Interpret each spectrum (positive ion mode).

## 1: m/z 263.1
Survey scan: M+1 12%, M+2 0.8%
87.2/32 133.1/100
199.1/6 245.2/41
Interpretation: Ion formula probably C14H19N2O3+. This spectrum alone may not be enough to confirm it. It comes off at 1027 s. CE 35.

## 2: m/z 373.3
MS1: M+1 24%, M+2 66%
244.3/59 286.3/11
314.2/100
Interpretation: Ion formula probably C22H37N4O+. A better scan would help confirm this. It comes off at 1037 s. CE 35.

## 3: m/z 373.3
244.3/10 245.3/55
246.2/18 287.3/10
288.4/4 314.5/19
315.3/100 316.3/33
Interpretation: Ion formula probably C22H37N4O+. A better scan would help confirm this. It comes off at 1044 s. CE 35.

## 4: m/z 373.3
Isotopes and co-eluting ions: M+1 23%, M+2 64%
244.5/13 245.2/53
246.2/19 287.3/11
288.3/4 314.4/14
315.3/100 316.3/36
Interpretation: Ion formula probably C22H37N4O+. A better scan would help confirm this. It comes off at 1046 s. CE 35.

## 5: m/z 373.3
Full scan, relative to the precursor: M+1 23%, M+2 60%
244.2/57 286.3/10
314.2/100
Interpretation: Ion formula probably C22H37N4O+. A better scan would help confirm this. Estimated probability 0.85. It comes off at 1047 s. CE 35.

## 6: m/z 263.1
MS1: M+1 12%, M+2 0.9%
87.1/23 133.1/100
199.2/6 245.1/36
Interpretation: Ion formula probably C14H19N2O3+. This spectrum alone may not be enough to confirm it. Estimated probability 0.77. It comes off at 1048 s. CE 35.

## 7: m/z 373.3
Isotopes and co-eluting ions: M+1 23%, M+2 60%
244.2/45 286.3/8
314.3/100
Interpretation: Ion formula probably C22H37N4O+. A better scan would help confirm this. It comes off at 1049 s. CE 35.

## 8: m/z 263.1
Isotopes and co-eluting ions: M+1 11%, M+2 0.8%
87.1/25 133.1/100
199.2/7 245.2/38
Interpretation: Ion formula probably C14H19N2O3+. This spectrum alone may not be enough to confirm it. It comes off at 1054 s. CE 35.

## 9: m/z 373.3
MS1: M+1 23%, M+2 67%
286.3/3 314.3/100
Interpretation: Ion formula probably C22H37N4O+. A better scan would help confirm this. It comes off at 1058 s. CE 35.

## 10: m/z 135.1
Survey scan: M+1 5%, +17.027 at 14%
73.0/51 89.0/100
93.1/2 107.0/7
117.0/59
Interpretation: Ion formula C6H15O3+; adduct and structure open. A better scan would help confirm this. It comes off at 1070 s. CE 35.

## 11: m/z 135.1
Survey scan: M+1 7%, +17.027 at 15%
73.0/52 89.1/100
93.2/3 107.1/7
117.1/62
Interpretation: Ion formula C6H15O3+; adduct and structure open. A better scan would help confirm this. It comes off at 1072 s. CE 35.

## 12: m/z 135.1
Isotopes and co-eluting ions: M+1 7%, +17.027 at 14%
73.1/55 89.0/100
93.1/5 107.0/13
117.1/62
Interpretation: Ion formula C6H15O3+; adduct and structure open. A better scan would help confirm this. It comes off at 1075 s. CE 35.

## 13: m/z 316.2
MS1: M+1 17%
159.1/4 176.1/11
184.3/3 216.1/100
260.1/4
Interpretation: Ion formula probably C16H30NO5+. This spectrum alone may not be enough to confirm it. It comes off at 1079 s. CE 35.

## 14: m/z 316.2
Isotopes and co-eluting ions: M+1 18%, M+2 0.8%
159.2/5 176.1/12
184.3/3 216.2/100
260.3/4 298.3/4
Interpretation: Ion formula probably C16H30NO5+. This spectrum alone may not be enough to confirm it. It comes off at 1084 s. CE 35.

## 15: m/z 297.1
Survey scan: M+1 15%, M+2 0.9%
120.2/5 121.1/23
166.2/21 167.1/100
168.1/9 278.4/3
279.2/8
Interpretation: Ion formula probably C17H17N2O3+. This spectrum alone may not be enough to confirm it. Estimated probability 0.51. It comes off at 1103 s. CE 35.

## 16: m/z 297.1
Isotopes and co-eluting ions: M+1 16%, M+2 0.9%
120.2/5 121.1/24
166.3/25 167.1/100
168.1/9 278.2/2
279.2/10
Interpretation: Ion formula probably C17H17N2O3+. This spectrum alone may not be enough to confirm it. It comes off at 1107 s. CE 35.

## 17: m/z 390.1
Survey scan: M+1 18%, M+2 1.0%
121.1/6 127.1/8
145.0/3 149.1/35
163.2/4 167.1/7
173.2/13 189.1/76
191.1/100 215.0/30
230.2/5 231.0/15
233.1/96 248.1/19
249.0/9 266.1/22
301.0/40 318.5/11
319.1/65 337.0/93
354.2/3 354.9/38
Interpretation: Ion formula probably C16H24NO10+. This spectrum alone may not be enough to confirm it. It comes off at 1107 s. CE 35.

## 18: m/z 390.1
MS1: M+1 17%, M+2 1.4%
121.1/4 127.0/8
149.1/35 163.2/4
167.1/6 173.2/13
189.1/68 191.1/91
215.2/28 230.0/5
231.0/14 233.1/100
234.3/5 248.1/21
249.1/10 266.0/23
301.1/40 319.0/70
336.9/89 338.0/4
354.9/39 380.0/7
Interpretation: Ion formula probably C16H24NO10+. This spectrum alone may not be enough to confirm it. It comes off at 1111 s. CE 35.

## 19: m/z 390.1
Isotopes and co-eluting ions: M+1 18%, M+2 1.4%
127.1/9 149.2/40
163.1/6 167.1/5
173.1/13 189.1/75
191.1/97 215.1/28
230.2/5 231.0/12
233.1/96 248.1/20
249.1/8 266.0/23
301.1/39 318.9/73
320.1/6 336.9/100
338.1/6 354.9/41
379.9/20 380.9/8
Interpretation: Ion formula probably C16H24NO10+. This spectrum alone may not be enough to confirm it. It comes off at 1113 s. CE 35.

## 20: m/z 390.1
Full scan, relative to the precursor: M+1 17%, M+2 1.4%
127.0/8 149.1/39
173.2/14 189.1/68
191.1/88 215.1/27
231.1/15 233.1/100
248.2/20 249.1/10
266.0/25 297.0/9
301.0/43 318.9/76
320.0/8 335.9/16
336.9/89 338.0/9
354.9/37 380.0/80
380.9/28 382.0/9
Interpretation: Ion formula probably C16H24NO10+. This spectrum alone may not be enough to confirm it. It comes off at 1115 s. CE 35.

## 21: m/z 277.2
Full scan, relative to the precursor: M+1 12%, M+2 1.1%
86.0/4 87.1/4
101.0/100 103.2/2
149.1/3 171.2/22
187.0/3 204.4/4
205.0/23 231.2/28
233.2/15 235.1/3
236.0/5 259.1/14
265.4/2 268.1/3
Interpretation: Ion formula probably C16H25N2O2+. This spectrum alone may not be enough to confirm it. It comes off at 1116 s. CE 35.

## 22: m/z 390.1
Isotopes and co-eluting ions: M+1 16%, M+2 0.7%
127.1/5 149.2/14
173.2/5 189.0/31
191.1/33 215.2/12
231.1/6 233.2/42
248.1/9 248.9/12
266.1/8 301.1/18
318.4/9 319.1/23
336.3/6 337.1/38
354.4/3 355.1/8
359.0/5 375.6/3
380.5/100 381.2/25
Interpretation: Ion formula probably C16H24NO10+. This spectrum alone may not be enough to confirm it. It comes off at 1118 s. CE 35.

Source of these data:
Listed for the study as a whole: Physcomitrium patens, blank sample
Mass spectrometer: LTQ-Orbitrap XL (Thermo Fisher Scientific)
Sample metadata: treatment: 15N treatment; strain: Gransden; organism: Physcomitrium patens
Data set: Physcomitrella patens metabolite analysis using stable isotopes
